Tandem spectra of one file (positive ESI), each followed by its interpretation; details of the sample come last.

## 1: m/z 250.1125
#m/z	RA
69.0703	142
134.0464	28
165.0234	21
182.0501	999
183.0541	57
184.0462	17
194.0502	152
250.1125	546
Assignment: [M+H]+ of C11H15N5S; best candidate, uncertain: N-(3-methylbut-2-enyl)-2-methylsulfanyl-7H-purin-6-amine, CSc1nc(NCC=C(C)C)c2[nH]cnc2n1. Confidence 0.62. tR 3.7 min.
Peaks: 250.1125: precursor; 194.0502: C7H8N5S+ loss of C4H8; 182.0501: C6H8N5S+ loss of C5H8; 69.0703: C5H9+ loss of C6H7N5S
Ranked candidates for C11H15N5S [M+H]+: N-(3-methylbut-2-enyl)-2-methylsulfanyl-7H-purin-6-amine, CSc1nc(NCC=C(C)C)c2[nH]cnc2n1 (62%); other (38%)

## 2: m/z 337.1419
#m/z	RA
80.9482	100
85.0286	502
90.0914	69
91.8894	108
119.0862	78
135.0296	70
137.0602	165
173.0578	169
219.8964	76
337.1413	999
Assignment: Tentative composition C19H22NaO4+. A better scan would help confirm this. Confidence 0.73. tR 3.7 min.
Peaks: 337.1413: precursor; 173.0578: C9H10NaO2+ loss of C10H12O2; 137.0602: C8H9O2+; 119.0862: C9H11+; 85.0286: C4H5O2+

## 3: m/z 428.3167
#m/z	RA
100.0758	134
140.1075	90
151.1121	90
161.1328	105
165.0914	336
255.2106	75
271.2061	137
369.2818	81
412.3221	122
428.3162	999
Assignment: Tentative composition C27H42NO3+. Confidence 0.80. tR 3.7 min.
Peaks: 428.3162: precursor; 271.2061: C19H27O+ loss of C8H15NO2; 255.2106: C19H27+ loss of C8H15NO3; 165.0914: C10H13O2+; 161.1328: C12H17+; 151.1121: C10H15O+; 140.1075: C8H14NO+; 100.0758: C5H10NO+
Ranked candidates for C27H41NO3 [M+H]+: CC1CN=C(C(=O)C(C)C2CCC3C4CC(=O)C5CC(O)CCC5(C)C4CCC23C)C1 (11%); other (89%)

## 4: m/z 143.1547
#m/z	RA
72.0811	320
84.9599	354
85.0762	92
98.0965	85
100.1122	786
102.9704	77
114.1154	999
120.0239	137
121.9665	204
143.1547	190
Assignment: Ion C8H19N2+, likely [M+H]+ of C8H18N2; structure open. Confidence 0.74. tR 3.8 min.
Peaks: 143.1547: precursor; 100.1122: C6H14N+ loss of C2H5N; 98.0965: C6H12N+ loss of C2H7N; 85.0762: C4H9N2+ loss of C4H10; 72.0811: C4H10N+ loss of C4H9N

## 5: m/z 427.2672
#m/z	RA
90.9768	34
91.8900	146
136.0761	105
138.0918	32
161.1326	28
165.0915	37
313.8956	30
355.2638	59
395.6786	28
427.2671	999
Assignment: Composition C21H40NaO7+; not identified further. Another ion of the same compound would help confirm this. tR 3.8 min.

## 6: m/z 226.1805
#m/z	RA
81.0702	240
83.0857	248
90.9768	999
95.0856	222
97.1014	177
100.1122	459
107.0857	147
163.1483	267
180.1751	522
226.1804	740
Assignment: Tentative composition C13H24NO2+. Confidence 0.88. tR 3.8 min.
Peaks: 226.1804: precursor; 180.1751: C12H22N+ loss of CH2O2; 163.1483: C12H19+ loss of CH5NO2; 107.0857: C8H11+ loss of C5H13NO2; 100.1122: C6H14N+ loss of C7H10O2; 97.1014: C7H13+ loss of C6H11NO2; 95.0856: C7H11+ loss of C6H13NO2; 83.0857: C6H11+ loss of C7H13NO2; 81.0702: C6H9+ loss of C7H15NO2

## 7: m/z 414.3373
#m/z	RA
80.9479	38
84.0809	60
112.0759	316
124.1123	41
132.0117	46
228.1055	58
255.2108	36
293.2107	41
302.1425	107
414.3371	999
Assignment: Tentative composition C27H44NO2+. Likely class: Steroids and steroid derivatives. Confidence 0.89. tR 3.8 min.
Peaks: 414.3371: precursor; 255.2108: C19H27+ loss of C8H17NO2; 124.1123: C8H14N+; 112.0759: C6H10NO+; 84.0809: C5H10N+
Ranked candidates for C27H43NO2 [M+H]+: CC(C)CCCC(C)C1CCC2C3CC(=O)C4=CC(=NO)CCC4(C)C3CCC12C (13%); CC(CN1CCCC(=O)C1)C1CCC2C3CC=C4CC(O)CCC4(C)C3CCC12C (8%); CC(C)CCCC(C)C1CCC2C3CC(=O)C4=CNC(=O)CCC4(C)C3CCC12C (7%); CC(CN1CCC(=O)CC1)C1CCC2C3CC=C4CC(O)CCC4(C)C3CCC12C (5%); other (67%)

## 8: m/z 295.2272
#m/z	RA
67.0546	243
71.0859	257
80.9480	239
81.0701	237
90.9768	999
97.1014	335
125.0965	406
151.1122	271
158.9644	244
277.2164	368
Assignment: Composition C18H31O3+; not identified further. Confidence 1.00. tR 3.8 min.
Peaks: 277.2164: C18H29O2+ loss of H2O; 151.1122: C10H15O+ loss of C8H16O2; 125.0965: C8H13O+ loss of C10H18O2; 97.1014: C7H13+ loss of C11H18O3; 81.0701: C6H9+; 71.0859: C5H11+; 67.0546: C5H7+

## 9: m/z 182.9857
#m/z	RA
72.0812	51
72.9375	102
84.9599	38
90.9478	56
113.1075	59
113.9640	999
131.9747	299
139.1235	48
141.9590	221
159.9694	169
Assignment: Reads as inorganic or metal-containing ion. Confidence 0.80. tR 3.8 min.

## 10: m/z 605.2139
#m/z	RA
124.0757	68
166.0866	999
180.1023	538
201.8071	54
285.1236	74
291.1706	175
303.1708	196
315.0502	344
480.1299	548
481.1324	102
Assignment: Tentative composition C32H33N2O10+. Confidence 0.53. tR 3.8 min.
Peaks: 480.1299: C25H22NO9+ loss of C7H11NO; 315.0502: C16H11O7+; 303.1708: C17H23N2O3+; 291.1706: C16H23N2O3+; 285.1236: C16H17N2O3+; 180.1023: C10H14NO2+; 166.0866: C9H12NO2+; 124.0757: C7H10NO+

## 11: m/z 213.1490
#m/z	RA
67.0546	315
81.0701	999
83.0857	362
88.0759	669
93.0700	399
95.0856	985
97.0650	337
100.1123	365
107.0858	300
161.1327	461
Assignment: Ion C12H21O3+, likely [M+H]+ of C12H20O3; structure open. Confidence 0.79. tR 3.8 min.
Peaks: 107.0858: C8H11+ loss of C4H10O3; 97.0650: C6H9O+ loss of C6H12O2; 95.0856: C7H11+ loss of C5H10O3; 93.0700: C7H9+ loss of C5H12O3; 83.0857: C6H11+ loss of C6H10O3; 81.0701: C6H9+ loss of C6H12O3; 67.0546: C5H7+ loss of C7H14O3

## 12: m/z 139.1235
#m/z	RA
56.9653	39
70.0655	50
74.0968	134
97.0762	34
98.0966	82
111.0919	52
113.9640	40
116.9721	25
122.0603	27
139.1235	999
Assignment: Tentative composition C8H15N2+. This spectrum alone may not be enough to confirm it. Confidence 0.73. tR 3.9 min.
Peaks: 139.1235: precursor; 111.0919: C6H11N2+ loss of C2H4; 98.0966: C6H12N+ loss of C2H3N; 97.0762: C5H9N2+ loss of C3H6; 74.0968: C4H12N+ loss of C4H3N; 70.0655: C4H8N+ loss of C4H7N

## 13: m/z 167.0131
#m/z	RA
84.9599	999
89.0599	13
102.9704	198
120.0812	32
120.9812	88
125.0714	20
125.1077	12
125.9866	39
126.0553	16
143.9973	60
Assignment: Reads as inorganic or metal-containing ion. Confidence 0.80. tR 3.9 min.

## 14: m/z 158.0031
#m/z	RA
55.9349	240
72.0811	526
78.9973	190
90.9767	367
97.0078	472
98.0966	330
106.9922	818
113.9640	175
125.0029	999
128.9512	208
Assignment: No formula scored well. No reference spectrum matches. tR 3.9 min.

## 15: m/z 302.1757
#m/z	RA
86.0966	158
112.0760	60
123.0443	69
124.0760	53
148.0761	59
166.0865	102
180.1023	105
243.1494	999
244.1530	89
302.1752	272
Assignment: Ion C18H24NO3+, likely [M+H]+ of C18H23NO3; structure open. Some main peaks are unassigned, so the spectrum may be mixed. tR 3.9 min.

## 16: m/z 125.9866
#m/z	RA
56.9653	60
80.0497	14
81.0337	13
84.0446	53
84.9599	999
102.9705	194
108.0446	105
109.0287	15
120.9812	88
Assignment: Likely calcium adduct ion: CaC3H4NO2+. Confidence 0.65. tR 4.0 min.

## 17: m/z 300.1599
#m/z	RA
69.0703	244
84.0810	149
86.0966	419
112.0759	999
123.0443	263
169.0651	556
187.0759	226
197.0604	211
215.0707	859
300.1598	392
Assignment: [M+H]+ of C18H21NO3; best candidate, uncertain: O=C(C=CC=CC=Cc1ccc(O)c(O)c1)N1CCCCC1. Confidence 0.56. tR 4.0 min.
Peaks: 300.1598: precursor; 215.0707: C13H11O3+ loss of C5H11N; 197.0604: C13H9O2+ loss of C5H13NO; 187.0759: C12H11O2+ loss of C6H11NO; 169.0651: C12H9O+ loss of C6H13NO2; 123.0443: C7H7O2+ loss of C11H15NO; 112.0759: C6H10NO+ loss of C12H12O2; 86.0966: C5H12N+; 84.0810: C5H10N+; 69.0703: C5H9+
Ranked candidates for C18H21NO3 [M+H]+: O=C(C=CC=CC=Cc1ccc(O)c(O)c1)N1CCCCC1 (56%); other (44%)

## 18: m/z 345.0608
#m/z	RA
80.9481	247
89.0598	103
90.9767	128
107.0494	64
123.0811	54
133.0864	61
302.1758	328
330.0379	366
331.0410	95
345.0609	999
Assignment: Composition C17H13O8+; not identified further. A better scan would help confirm this. tR 4.0 min.

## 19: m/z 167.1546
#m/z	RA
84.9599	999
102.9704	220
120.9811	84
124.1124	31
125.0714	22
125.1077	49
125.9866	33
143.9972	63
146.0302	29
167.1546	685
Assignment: Tentative composition C10H19N2+. This spectrum alone may not be enough to confirm it. Some main peaks are unassigned, so the spectrum may be mixed. tR 4.1 min.

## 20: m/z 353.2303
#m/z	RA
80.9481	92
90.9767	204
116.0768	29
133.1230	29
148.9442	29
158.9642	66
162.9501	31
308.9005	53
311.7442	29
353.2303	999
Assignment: Tentative composition C18H34NaO5+. A better scan would help confirm this. tR 4.1 min.

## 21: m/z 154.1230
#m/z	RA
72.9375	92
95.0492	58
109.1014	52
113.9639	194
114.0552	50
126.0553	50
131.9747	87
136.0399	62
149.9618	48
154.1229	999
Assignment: Tentative composition C9H16NO+. A better scan would help confirm this. tR 4.1 min.

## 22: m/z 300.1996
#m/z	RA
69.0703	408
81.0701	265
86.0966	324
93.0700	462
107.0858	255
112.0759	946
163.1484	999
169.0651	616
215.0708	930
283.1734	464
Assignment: Tentative composition C16H30NO2S+. Confidence 0.78. tR 4.1 min.
Peaks: 283.1734: C16H27O2S+ loss of NH3; 163.1484: C12H19+ loss of C4H11NO2S; 112.0759: C6H10NO+ loss of C10H20OS; 107.0858: C8H11+ loss of C8H19NO2S; 93.0700: C7H9+; 86.0966: C5H12N+; 81.0701: C6H9+; 69.0703: C5H9+

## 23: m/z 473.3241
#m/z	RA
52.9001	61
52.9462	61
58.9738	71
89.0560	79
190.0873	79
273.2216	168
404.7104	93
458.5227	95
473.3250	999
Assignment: Composition C27H46NaO5+; not identified further. Another ion of the same compound would help confirm this. tR 4.1 min.

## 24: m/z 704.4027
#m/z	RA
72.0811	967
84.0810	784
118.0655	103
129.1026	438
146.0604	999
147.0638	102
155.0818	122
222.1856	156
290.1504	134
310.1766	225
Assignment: Tentative composition C39H54N5O7+. Confidence 0.69. tR 4.1 min.
Peaks: 310.1766: C15H24N3O4+; 290.1504: C15H20N3O3+; 222.1856: C14H24NO+; 155.0818: C7H11N2O2+; 146.0604: C9H8NO+; 129.1026: C6H13N2O+; 118.0655: C8H8N+; 84.0810: C5H10N+; 72.0811: C4H10N+

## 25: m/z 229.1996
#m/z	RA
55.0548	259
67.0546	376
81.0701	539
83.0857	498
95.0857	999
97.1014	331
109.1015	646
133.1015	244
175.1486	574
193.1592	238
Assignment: Composition C13H26NO2+; not identified further. What was isolated is the M+1 isotope of that ion. Confidence 0.98. tR 4.1 min.

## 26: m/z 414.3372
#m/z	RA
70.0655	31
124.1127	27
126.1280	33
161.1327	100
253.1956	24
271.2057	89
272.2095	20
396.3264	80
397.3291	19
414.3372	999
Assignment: [M+H]+ of C27H43NO2; best candidate, uncertain: Solasodine, CC1CCC2(NC1)OC1CC3C4CC=C5CC(O)CCC5(C)C4CCC3(C)C1C2C. Likely class: Steroids and steroid derivatives. Confidence 0.57. tR 4.1 min.
Peaks: 414.3372: precursor; 396.3264: C27H42NO+ loss of H2O; 271.2057: C19H27O+ loss of C8H17NO; 253.1956: C19H25+ loss of C8H19NO2; 161.1327: C12H17+; 126.1280: C8H16N+; 124.1127: C8H14N+; 70.0655: C4H8N+
Ranked candidates for C27H43NO2 [M+H]+: Solasodine, CC1CCC2(NC1)OC1CC3C4CC=C5CC(O)CCC5(C)C4CCC3(C)C1C2C (57%); CC1CCC2(NC1)OC1CC3C4CCC5CCC=C(O)C5(C)C4CCC3(C)C1C2C (6%); other (37%)

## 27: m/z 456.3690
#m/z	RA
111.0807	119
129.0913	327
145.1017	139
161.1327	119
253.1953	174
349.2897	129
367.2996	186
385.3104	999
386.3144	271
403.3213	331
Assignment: [M+NH4]+ of C26H46O5; a weak lead is CC(O)C(O)CCC(C)C1CCC2C3C(O)CC4CC(O)CCC4(C)C3CC(O)C12C or something close to it. Confidence 0.52. tR 4.1 min.
Peaks: 403.3213: C26H43O3+ loss of 2 H2O + NH3; 385.3104: C26H41O2+ loss of H9NO3; 367.2996: C26H39O+ loss of H11NO4; 161.1327: C12H17+; 145.1017: C11H13+; 129.0913: C7H13O2+; 111.0807: C7H11O+
Ranked candidates for C26H46O5 [M+NH4]+: CC(O)C(O)CCC(C)C1CCC2C3C(O)CC4CC(O)CCC4(C)C3CC(O)C12C (22%); CC(CCC(O)CCO)C1CCC2C3C(O)CC4CC(O)CCC4(C)C3CC(O)C12C (13%); other (65%)

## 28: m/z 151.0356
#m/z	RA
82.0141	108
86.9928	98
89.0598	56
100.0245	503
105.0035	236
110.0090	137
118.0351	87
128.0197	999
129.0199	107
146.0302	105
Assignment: Likely magnesium adduct ion: MgC5H7N2O2+. Confidence 0.79. tR 4.2 min.

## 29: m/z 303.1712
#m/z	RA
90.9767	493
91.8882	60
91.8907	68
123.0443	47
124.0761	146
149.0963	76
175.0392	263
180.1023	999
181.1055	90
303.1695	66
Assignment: Ion C17H23N2O3+, likely [M+H]+ of C17H22N2O3; structure open. A better scan would help confirm this. Confidence 0.79. tR 4.2 min.
Peaks: 303.1695: precursor; 180.1023: C10H14NO2+ loss of C7H9NO; 175.0392: C10H7O3+ loss of C7H16N2; 149.0963: C10H13O+ loss of C7H10N2O2; 124.0761: C7H10NO+ loss of C10H13NO2; 123.0443: C7H7O2+ loss of C10H16N2O
Ranked candidates for C17H22N2O3 [M+H]+: CCC1=C(C)C(=O)NC1=Cc1[nH]c(C)c(CCC(=O)O)c1C (23%); other (77%)

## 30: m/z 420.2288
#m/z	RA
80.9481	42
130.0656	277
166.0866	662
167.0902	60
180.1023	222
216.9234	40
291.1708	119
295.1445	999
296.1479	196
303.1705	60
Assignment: Tentative composition C25H30N3O3+. Confidence 0.61. tR 4.2 min.
Peaks: 303.1705: C17H23N2O3+ loss of C8H7N; 295.1445: C18H19N2O2+ loss of C7H11NO; 291.1708: C16H23N2O3+ loss of C9H7N; 180.1023: C10H14NO2+; 166.0866: C9H12NO2+; 130.0656: C9H8N+

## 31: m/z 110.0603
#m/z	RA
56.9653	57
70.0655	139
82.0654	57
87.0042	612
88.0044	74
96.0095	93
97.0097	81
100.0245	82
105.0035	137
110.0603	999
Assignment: Tentative composition C6H8NO+. May be an in-source fragment. tR 4.2 min.

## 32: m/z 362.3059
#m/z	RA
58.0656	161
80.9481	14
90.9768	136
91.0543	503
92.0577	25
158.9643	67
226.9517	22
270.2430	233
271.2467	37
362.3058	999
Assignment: [M]+ of C23H40NO2; probably C[N+](C)(CCCCCCCCCCCCCC(=O)O)Cc1ccccc1 or a near isomer. Likely class: Benzene and substituted derivatives. Confidence 0.71. tR 4.2 min.
Peaks: 362.3058: precursor; 270.2430: C16H32NO2+ loss of C7H8; 91.0543: C7H7+; 58.0656: C3H8N+
Ranked candidates for C23H40NO2 [M]+: C[N+](C)(CCCCCCCCCCCCCC(=O)O)Cc1ccccc1 (71%); other (29%)

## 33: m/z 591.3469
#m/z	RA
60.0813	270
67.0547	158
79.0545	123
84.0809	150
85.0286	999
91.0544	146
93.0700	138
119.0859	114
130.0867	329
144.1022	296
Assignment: Candidate ion formulas, none certain: C32H51N2O6S+ (100% of fragment height). If C32H51N2O6S+: fragments: 144.1022 C7H14NO2+, 130.0867 C6H12NO2+, 119.0859 C9H11+, 93.0700 C7H9+, 91.0544 C7H7+, 85.0286 C4H5O2+, 84.0809 C5H10N+, 79.0545 C6H7+, 67.0547 C5H7+, 60.0813 C3H10N+. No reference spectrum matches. tR 4.2 min.

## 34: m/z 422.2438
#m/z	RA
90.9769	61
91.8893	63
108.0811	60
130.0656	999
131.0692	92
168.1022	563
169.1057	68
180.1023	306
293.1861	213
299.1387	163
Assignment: Ion C25H32N3O3+, likely [M+H]+ of C25H31N3O3; structure open. Confidence 0.88. tR 4.2 min.
Peaks: 299.1387: C17H19N2O3+ loss of C8H13N; 293.1861: C16H25N2O3+ loss of C9H7N; 180.1023: C10H14NO2+; 168.1022: C9H14NO2+; 130.0656: C9H8N+; 108.0811: C7H10N+

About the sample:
Organism or sample type: Homo sapiens
Instrument: Q Exactive
Preparation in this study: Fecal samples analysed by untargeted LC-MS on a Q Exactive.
Sample metadata: material: feces; clinical group: inflammatory bowel disease
Data set: IBD Stool Samples Metabolomics
Tags: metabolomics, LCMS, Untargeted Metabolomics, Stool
